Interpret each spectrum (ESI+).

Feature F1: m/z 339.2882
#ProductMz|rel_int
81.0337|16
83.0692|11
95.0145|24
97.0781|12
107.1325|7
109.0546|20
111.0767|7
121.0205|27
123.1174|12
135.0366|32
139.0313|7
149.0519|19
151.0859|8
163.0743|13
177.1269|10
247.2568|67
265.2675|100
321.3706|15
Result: Ion formula C21H39O3+; adduct and structure open. This scan alone may not settle the call. Much of the strong signal is not assigned to this ion. tR 1403 s.

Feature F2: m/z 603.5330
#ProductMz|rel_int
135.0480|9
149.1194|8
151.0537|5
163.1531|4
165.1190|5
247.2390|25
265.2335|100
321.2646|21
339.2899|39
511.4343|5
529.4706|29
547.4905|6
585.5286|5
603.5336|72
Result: Ion formula C39H71O4+; adduct and structure open. This scan alone may not settle the call. Much of the strong signal is not assigned to this ion. tR 1398 s.

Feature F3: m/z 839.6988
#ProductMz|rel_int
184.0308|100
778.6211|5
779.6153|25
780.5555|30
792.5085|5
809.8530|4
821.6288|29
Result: Likely formula C49H95N2O6P ([M+H]+, ion C49H96N2O6P+). This scan alone may not settle the call. tR 1401 s.

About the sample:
Species: Homo sapiens
Acquired on: LTQ Velos ETD
Study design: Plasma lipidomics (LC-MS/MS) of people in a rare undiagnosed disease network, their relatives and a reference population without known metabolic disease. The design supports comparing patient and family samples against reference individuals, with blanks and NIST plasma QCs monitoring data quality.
Material: blood plasma
Method: LC-MS/MS lipidomics positive mode
Clinical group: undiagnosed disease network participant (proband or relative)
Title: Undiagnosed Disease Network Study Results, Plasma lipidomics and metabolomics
